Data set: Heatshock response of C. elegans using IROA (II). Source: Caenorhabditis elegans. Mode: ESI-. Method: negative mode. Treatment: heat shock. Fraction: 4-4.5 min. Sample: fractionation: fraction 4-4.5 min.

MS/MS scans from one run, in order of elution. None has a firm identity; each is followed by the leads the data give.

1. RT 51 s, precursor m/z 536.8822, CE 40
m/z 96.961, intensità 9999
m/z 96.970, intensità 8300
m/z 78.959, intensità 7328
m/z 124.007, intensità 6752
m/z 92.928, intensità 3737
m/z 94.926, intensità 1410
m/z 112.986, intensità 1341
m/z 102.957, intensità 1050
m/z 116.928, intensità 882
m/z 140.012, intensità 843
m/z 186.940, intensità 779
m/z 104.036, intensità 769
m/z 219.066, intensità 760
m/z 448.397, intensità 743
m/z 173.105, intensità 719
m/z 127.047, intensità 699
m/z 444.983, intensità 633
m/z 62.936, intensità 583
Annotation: Reads as inorganic or metal-containing ion. Confidence 0.65.

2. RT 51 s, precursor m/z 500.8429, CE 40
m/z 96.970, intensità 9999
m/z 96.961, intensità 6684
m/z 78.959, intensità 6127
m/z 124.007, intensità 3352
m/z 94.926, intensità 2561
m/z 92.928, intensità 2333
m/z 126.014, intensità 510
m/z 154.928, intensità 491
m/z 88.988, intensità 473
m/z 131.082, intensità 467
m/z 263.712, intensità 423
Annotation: Reads as inorganic or metal-containing ion. Confidence 0.65.

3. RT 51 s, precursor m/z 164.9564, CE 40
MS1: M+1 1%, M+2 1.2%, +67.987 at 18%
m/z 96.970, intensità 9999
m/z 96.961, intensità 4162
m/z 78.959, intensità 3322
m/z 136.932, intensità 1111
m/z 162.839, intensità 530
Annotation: Reads as inorganic or metal-containing ion. This scan alone may not settle the call. Confidence 0.78.

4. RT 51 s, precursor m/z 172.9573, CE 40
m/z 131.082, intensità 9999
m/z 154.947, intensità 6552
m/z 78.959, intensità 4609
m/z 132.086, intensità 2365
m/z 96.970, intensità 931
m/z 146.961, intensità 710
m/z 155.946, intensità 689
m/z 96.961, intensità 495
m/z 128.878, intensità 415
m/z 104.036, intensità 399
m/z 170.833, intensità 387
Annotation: Precursor loses H2O to 154.947. Formula: undetermined. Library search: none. The spectrum may be mixed.

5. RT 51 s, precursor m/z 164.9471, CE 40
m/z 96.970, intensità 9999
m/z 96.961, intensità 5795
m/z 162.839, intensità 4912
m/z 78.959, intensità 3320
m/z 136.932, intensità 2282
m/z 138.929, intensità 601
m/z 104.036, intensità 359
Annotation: Reads as inorganic or metal-containing ion. Confidence 0.80. The spectrum may be mixed.

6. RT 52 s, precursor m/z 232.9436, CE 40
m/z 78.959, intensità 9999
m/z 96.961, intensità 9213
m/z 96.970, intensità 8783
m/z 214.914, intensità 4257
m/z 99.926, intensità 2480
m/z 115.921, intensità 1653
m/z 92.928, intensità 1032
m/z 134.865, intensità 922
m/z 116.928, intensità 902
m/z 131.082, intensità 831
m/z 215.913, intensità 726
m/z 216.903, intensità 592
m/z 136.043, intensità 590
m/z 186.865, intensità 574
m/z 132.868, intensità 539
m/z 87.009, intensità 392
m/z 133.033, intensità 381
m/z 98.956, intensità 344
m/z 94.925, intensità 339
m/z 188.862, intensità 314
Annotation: Reads as inorganic or metal-containing ion. Confidence 0.65. The spectrum may be mixed.

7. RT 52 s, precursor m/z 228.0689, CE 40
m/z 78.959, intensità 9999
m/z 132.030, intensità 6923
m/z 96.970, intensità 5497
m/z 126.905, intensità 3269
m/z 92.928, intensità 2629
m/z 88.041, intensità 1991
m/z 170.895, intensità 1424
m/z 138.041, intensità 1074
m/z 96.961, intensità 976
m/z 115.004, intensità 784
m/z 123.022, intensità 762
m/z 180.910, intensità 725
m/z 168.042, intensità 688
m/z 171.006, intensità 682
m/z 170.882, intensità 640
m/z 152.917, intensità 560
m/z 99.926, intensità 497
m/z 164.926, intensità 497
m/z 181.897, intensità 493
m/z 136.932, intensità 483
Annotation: Formula: undetermined. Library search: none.

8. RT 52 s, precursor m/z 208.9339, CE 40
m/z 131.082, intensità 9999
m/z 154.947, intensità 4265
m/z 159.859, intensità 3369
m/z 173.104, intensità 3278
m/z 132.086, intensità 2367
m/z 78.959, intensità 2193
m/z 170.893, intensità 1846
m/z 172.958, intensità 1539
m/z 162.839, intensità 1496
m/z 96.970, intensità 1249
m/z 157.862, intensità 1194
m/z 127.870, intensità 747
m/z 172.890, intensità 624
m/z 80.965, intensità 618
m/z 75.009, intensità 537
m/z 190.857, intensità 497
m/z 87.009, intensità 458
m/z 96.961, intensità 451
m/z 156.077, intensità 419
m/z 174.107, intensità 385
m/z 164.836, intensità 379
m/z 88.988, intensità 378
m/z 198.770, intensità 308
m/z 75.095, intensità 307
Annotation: Reads as inorganic or metal-containing ion. Confidence 0.80.

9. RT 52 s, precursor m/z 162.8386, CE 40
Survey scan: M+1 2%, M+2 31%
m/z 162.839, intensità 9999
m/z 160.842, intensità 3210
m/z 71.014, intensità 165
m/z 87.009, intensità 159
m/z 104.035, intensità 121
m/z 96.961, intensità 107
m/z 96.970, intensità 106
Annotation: Reads as inorganic or metal-containing ion. Confidence 0.65.

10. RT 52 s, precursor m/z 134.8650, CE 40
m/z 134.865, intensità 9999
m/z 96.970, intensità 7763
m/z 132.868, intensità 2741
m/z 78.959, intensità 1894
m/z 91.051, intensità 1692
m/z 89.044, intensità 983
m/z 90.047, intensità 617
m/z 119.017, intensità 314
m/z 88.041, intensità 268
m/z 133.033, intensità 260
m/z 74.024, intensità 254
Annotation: Reads as inorganic or metal-containing ion. Confidence 0.80.

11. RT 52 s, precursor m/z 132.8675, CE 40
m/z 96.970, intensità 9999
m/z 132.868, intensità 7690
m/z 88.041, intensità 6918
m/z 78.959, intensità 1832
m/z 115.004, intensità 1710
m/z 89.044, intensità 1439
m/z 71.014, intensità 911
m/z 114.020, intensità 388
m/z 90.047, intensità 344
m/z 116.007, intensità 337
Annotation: Formula: undetermined. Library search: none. The spectrum may be mixed.

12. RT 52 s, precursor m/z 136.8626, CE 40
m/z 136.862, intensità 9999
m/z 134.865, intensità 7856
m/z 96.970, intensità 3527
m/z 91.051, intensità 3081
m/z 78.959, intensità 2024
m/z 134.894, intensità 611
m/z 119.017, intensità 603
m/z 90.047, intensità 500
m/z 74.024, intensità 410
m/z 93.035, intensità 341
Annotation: Reads as inorganic or metal-containing ion. This scan alone may not settle the call. Confidence 0.78.

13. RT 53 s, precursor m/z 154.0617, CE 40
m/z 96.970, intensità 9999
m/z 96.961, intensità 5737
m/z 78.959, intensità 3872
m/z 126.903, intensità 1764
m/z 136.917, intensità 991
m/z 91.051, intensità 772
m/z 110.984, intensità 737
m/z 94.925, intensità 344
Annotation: Ion formula probably C6H8N3O2-. The call may need more than this one scan. Much of the strong signal is not assigned to this ion. The spectrum may be mixed.

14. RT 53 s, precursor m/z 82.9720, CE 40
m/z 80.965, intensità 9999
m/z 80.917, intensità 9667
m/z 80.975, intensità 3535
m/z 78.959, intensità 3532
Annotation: Reads as inorganic or metal-containing ion. Confidence 0.80.

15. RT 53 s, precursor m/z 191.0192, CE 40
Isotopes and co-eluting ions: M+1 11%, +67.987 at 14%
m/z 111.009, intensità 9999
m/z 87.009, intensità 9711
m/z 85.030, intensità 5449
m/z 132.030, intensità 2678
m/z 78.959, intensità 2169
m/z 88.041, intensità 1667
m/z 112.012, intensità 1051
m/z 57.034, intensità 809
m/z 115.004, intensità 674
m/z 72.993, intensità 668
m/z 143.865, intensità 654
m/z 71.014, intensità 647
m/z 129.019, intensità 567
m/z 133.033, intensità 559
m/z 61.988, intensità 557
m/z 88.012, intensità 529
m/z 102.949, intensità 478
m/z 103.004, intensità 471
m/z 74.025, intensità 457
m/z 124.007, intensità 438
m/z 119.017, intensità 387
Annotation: Likely Citric acid, O=C(O)CC(O)(CC(=O)O)C(=O)O (C6H8O7, [M-H]-). Likely class: Carboxylic acids and derivatives. Confidence 0.89.
Ranked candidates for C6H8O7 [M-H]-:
0.89 Citric acid, O=C(O)CC(O)(CC(=O)O)C(=O)O
0.11 something else
Assigned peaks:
m/z 57.034 C3H5O-
m/z 71.014 C3H3O2-
m/z 72.993 C2HO3-
m/z 85.030 C4H5O2-
m/z 87.009 C3H3O3-
m/z 103.004 C3H3O4- loss of C3H4O3
m/z 111.009 C5H3O3- loss of CH4O4
m/z 115.004 C4H3O4- loss of C2H4O3
m/z 129.019 C5H5O4- loss of CH2O3

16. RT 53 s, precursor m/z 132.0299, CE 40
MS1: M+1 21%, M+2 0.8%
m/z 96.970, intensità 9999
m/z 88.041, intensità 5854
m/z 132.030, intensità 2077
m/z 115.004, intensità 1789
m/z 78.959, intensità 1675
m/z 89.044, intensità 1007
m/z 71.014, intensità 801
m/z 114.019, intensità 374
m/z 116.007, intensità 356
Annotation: Precursor loses NH3 to 115.004, CO2 to 88.041. Formula: undetermined. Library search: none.

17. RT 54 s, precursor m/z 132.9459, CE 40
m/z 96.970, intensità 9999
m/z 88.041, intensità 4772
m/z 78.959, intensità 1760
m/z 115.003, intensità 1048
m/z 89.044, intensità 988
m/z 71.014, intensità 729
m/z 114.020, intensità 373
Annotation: Precursor loses HCl to 96.970. Formula: undetermined. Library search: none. The spectrum may be mixed.

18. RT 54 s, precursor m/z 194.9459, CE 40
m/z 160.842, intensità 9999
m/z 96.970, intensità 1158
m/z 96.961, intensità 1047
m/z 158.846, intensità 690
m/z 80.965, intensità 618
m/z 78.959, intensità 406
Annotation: Reads as inorganic or metal-containing ion. Confidence 0.80.

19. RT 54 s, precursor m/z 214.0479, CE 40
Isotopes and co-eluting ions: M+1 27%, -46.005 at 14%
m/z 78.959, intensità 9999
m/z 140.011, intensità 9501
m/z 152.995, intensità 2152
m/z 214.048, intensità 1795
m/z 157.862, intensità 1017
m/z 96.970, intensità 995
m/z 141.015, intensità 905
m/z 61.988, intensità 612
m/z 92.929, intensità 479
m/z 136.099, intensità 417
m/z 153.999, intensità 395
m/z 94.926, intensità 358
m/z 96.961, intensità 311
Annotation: Formula: undetermined. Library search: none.
